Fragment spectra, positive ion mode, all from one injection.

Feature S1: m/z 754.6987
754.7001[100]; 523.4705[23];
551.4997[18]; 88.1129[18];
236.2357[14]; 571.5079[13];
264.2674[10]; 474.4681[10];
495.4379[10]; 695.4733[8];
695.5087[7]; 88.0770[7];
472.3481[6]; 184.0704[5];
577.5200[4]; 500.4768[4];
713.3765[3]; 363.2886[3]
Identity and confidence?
Best ion formula, uncertain: C46H92NO6+. This scan alone may not settle the call. RT = 548 s.
Assigned peaks: 754.7001 C46H92NO6+ precursor; 551.4997 C35H67O4+; 523.4705 C33H63O4+; 495.4379 C31H59O4+; 363.2886 C23H39O3+; 264.2674 C18H34N+; 236.2357 C16H30N+

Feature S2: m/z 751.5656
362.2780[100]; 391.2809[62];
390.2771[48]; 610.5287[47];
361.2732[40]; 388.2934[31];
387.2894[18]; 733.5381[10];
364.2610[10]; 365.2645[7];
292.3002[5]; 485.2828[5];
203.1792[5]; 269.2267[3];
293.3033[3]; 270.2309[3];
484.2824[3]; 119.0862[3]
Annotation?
Best ion formula, uncertain: C40H81NO9P+. The selected precursor is its M+1 isotope peak. RT = 408 s

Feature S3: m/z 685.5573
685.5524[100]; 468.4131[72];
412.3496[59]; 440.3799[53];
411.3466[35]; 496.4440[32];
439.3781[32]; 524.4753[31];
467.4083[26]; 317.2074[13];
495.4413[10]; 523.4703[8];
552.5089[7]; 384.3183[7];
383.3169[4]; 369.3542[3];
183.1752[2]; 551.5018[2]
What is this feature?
Best ion formula, uncertain: C45H74NaO3+. This ion alone may not settle the call. Much of the strong signal is not assigned to this ion. RT = 548 s

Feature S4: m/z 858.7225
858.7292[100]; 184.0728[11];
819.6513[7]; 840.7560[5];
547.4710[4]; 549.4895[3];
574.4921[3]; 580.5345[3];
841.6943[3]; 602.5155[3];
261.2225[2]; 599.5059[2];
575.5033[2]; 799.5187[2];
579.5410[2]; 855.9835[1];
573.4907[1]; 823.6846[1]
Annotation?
Mass differences fit NH3 to 841.6943, H2O + NH3 to 823.6846. Formula: undetermined. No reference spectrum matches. RT = 571 s

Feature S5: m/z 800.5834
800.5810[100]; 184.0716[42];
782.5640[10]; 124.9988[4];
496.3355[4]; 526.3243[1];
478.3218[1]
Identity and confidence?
Best ion formula, uncertain: C44H83NO9P+. RT = 377 s.
Assigned peaks: 800.5810 C44H83NO9P+ precursor; 782.5640 C44H81NO8P+ (loss of H2O); 496.3355 C24H51NO7P+; 124.9988 C2H6O4P+

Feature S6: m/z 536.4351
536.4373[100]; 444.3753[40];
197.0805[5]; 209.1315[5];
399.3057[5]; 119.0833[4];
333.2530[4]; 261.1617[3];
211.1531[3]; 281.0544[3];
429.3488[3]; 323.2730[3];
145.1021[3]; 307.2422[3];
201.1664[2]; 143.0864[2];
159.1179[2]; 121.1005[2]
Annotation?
Small ions: 159.1179 C12H15+, 145.1021 C11H13+, 143.0864 C11H11+. Formula: undetermined. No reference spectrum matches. RT = 596 s

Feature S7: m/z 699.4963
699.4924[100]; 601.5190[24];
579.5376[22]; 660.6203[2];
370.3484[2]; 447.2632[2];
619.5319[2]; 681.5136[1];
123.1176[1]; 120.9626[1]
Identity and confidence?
Likely the lipid PA 34:0 (C37H73O8P, [M+Na]+). This ion alone may not settle the call. RT = 535 s.
Assigned peaks: 699.4924 C37H73NaO8P+ precursor; 601.5190 C37H70NaO4+ (loss of H3PO4)

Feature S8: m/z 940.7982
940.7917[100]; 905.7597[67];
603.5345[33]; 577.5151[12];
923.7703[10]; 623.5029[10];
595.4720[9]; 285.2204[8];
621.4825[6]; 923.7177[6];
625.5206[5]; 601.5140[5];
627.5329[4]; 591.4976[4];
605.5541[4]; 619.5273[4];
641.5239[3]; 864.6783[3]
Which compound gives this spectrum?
Best ion formula, uncertain: C59H106NO7+. RT = 569 s.
Assigned peaks: 940.7917 C59H106NO7+ precursor; 923.7703 C59H103O7+ (loss of NH3); 905.7597 C59H101O6+ (loss of H2O + NH3); 627.5329 C41H71O4+; 625.5206 C41H69O4+; 623.5029 C41H67O4+; 619.5273 C39H71O5+; 603.5345 C39H71O4+; 601.5140 C39H69O4+; 595.4720 C39H63O4+; 591.4976 C37H67O5+; 577.5151 C37H69O4+; 285.2204 C20H29O+

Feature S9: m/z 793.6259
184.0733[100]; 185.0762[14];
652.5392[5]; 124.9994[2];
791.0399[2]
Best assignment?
C46H86N2O6P+; most likely C46H85N2O6P as [M+H]+. No structure assigned. Likely class: Sphingolipids. RT = 405 s.
Assigned peaks: 652.5392 C39H75NO4P+; 184.0733 C5H15NO4P+

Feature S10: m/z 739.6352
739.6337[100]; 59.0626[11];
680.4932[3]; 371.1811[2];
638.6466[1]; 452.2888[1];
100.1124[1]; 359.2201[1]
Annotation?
Ion formula C47H83N2O4+; adduct and structure open. This ion alone may not settle the call. RT = 527 s

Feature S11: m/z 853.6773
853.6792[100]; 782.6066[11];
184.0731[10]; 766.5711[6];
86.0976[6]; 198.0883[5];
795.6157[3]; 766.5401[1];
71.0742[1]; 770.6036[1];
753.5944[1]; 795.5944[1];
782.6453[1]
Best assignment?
Best ion formula, uncertain: C49H94N2O7P+. RT = 403 s.
Assigned peaks: 853.6792 C49H94N2O7P+ precursor; 795.5944 C45H84N2O7P+ (loss of C4H10); 782.6453 C46H89NO6P+ (loss of C3H5NO); 782.6066 C45H85NO7P+ (loss of C4H9N); 770.6036 C44H85NO7P+ (loss of C5H9N); 766.5711 C44H81NO7P+ (loss of C5H13N); 198.0883 C6H17NO4P+; 184.0731 C5H15NO4P+; 86.0976 C5H12N+

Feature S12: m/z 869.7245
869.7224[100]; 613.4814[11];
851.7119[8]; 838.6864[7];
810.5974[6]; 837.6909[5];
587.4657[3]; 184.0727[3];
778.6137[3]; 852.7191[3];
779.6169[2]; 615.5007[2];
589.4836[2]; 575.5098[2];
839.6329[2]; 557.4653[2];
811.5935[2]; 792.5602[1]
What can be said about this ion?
Mass differences fit H2O to 851.7119, CH4O to 837.6909. Formula: undetermined. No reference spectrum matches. RT = 514 s

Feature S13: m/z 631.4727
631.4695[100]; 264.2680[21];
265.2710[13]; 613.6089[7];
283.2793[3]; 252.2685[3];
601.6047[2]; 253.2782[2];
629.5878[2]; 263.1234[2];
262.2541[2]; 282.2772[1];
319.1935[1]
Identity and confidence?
Best ion formula, uncertain: C37H68KO5+. This ion alone may not settle the call. RT = 460 s

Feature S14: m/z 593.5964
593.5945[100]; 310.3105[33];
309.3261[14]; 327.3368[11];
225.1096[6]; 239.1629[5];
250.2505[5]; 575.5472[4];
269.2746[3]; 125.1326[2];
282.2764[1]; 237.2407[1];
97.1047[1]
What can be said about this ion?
[M+H]+ of C38H76N2O2; a weak lead is CCCCCCCCCCCCCCCCCC(=O)NCCNC(=O)CCCCCCCCCCCCCCCCC or something close to it. RT = 495 s.
Assigned peaks: 593.5945 C38H77N2O2+ precursor; 327.3368 C20H43N2O+; 310.3105 C20H40NO+; 309.3261 C20H41N2+; 125.1326 C9H17+
Possible structures for C38H76N2O2 [M+H]+ (probability): CCCCCCCCCCCCCCCCCC(=O)NCCNC(=O)CCCCCCCCCCCCCCCCC (0.57); N-(2-aminoethyl)-N-octadecanoyloctadecanamide, CCCCCCCCCCCCCCCCCC(=O)N(CCN)C(=O)CCCCCCCCCCCCCCCCC (0.04); CC(C)CCCCCCCCCCCCCCC(=O)NCCNC(=O)CCCCCCCCCCCCCCC(C)C (0.04); other (0.35)

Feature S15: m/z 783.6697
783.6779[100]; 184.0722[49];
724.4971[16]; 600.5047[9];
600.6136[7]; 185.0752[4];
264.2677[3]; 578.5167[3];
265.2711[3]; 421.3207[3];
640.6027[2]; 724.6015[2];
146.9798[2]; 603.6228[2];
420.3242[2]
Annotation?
Tentatively the lipid SM 41:1;O2 (C46H93N2O6P, [M+H-H2O]+). RT = 488 s.
Assigned peaks: 783.6779 C46H92N2O5P+ precursor; 724.6015 C43H83NO5P+ (loss of C3H9N); 640.6027 C43H78NO2+; 603.6228 C40H79N2O+; 264.2677 C18H34N+; 184.0722 C5H15NO4P+

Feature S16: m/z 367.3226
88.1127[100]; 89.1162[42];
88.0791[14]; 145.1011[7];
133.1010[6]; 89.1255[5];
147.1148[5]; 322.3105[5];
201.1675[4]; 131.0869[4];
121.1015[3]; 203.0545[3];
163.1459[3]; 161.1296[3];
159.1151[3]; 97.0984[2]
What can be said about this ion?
Small ions: 145.1011 C11H13+, 133.1010 C10H13+, 88.1127 C5H14N+. Formula: undetermined. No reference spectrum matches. RT = 513 s

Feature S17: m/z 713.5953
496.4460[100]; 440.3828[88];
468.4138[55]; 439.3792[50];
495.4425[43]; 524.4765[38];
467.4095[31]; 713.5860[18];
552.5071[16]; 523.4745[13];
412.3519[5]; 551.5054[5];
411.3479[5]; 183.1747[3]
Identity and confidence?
Ranked ion formulas (unconfirmed): C42H81O8+ (score 0.47, explains 97%). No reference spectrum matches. RT = 568 s

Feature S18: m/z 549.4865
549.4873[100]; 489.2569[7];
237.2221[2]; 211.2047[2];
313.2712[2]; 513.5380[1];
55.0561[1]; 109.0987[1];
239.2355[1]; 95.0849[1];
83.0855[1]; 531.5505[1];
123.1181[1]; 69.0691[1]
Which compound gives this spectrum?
Small ions: 83.0855 C6H11+, 69.0691 C5H9+. Formula: undetermined. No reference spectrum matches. RT = 531 s

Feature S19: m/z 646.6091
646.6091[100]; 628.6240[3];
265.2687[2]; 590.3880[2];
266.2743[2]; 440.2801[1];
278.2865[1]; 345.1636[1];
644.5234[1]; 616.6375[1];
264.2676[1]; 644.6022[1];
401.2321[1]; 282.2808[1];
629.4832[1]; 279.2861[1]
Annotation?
Ion formula C40H81NNaO3+; adduct and structure open. This ion alone may not settle the call. RT = 521 s

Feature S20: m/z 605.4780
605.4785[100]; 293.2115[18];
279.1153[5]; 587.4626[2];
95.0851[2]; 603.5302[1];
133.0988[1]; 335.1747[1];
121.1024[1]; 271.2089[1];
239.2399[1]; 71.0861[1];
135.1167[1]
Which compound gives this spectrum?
Best ion formula, uncertain: C37H65O6+. This scan alone may not settle the call. RT = 541 s.
Assigned peaks: 605.4785 C37H65O6+ precursor; 587.4626 C37H63O5+ (loss of H2O); 293.2115 C18H29O3+; 95.0851 C7H11+; 71.0861 C5H11+

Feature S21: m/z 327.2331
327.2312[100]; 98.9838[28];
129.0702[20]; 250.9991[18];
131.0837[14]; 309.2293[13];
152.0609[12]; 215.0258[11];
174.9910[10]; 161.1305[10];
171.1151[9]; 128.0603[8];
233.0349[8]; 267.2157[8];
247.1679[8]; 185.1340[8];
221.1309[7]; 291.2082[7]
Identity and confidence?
Best ion formula, uncertain: C22H31O2+. RT = 548 s

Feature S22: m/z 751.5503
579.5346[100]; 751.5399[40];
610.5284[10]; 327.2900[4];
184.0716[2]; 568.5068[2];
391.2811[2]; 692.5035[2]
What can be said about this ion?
Best ion formula, uncertain: C40H80O10P+. RT = 384 s.
Assigned peaks: 751.5399 C40H80O10P+ precursor; 579.5346 C37H71O4+

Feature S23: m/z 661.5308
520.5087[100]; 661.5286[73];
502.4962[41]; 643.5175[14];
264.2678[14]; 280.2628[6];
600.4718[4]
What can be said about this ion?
Likely the lipid PE-Cer 34:1;O2 (C36H73N2O6P, [M+H]+). RT = 360 s.
Assigned peaks: 661.5286 C36H74N2O6P+ precursor; 643.5175 C36H72N2O5P+ (loss of H2O); 600.4718 C34H67NO5P+ (loss of C2H7NO); 520.5087 C34H66NO2+; 502.4962 C34H64NO+; 280.2628 C18H34NO+; 264.2678 C18H34N+

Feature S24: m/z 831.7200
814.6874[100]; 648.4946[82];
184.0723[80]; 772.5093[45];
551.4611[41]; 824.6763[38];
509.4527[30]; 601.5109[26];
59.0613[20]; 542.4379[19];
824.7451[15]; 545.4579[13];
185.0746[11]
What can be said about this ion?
Mass differences fit NH3 to 814.6874. Small ions: 59.0613 C2H7N2+. Formula: undetermined. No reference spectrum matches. RT = 581 s

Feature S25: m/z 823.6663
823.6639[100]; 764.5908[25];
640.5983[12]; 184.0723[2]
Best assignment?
C46H93N2NaO6P+; most likely C46H93N2O6P as [M+Na]+. No structure assigned. RT = 480 s.
Assigned peaks: 823.6639 C46H93N2NaO6P+ precursor; 764.5908 C43H84NNaO6P+ (loss of C3H9N)

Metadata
Preparation in this study: Serum lipid extraction.
Method: LC-QTOF positive mode
Run type: pooled QC
Project: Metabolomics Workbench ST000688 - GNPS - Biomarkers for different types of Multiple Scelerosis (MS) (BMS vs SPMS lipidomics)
